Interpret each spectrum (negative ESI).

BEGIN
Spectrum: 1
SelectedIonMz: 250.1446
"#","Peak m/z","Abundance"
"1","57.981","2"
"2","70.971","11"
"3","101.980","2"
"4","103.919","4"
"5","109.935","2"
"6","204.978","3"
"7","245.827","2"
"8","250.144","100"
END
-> Reads as inorganic or metal-containing ion. A better scan would help confirm this. Estimated probability 0.78. RT 250 s. Collision energy 21.5.

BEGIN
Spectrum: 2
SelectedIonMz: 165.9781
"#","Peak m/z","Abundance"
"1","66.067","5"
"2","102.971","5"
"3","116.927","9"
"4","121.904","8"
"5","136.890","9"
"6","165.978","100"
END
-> Reads as inorganic or metal-containing ion. Estimated probability 0.65. RT 249 s. Collision energy 21.5.

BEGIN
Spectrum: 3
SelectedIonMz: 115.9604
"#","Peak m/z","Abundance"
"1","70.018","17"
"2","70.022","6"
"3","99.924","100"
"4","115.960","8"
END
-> Reads as inorganic or metal-containing ion. A better scan would help confirm this. Estimated probability 0.78. The spectrum may be mixed. RT 250 s. Collision energy 21.5.

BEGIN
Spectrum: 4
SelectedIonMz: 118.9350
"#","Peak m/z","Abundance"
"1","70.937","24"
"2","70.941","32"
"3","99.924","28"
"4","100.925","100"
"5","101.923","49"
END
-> Reads as inorganic or metal-containing ion. Estimated probability 0.80. The spectrum may be mixed. RT 249 s. Collision energy 21.5.

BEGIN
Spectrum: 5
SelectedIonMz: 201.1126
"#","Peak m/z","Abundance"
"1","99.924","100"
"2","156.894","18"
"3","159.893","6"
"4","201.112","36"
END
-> Reads as inorganic or metal-containing ion. Estimated probability 0.80. The spectrum may be mixed. RT 248 s. Collision energy 21.5.

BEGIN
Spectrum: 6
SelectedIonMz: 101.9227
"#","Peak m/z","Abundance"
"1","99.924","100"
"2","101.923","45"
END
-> Reads as inorganic or metal-containing ion. A better scan would help confirm this. Estimated probability 0.78. The spectrum may be mixed. RT 248 s. Collision energy 21.5.

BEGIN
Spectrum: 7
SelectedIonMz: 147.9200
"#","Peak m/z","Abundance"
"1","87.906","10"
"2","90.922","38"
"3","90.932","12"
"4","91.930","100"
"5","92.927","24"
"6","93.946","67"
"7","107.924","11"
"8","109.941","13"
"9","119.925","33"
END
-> Reads as inorganic or metal-containing ion. Estimated probability 0.80. RT 249 s. Collision energy 21.5.

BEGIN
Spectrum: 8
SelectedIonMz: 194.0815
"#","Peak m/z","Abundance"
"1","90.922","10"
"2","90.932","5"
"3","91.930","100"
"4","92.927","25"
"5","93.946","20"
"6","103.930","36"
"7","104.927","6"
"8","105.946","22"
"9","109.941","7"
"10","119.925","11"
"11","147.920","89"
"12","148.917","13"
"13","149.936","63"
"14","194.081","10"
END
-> Reads as inorganic or metal-containing ion. Estimated probability 0.80. The spectrum may be mixed. RT 250 s. Collision energy 21.5.

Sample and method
Source: Solanum lycopersicum
Acquired on: Thermo Q Exactive Plus Orbitrap
Study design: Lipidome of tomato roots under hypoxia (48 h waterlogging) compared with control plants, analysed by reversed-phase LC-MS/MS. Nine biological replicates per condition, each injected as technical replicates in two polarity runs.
Strain: Moneymaker
Material: roots
Method: C30 reversed phase, negative mode
Treatment: hypoxia (48 h waterlogging)
Extract: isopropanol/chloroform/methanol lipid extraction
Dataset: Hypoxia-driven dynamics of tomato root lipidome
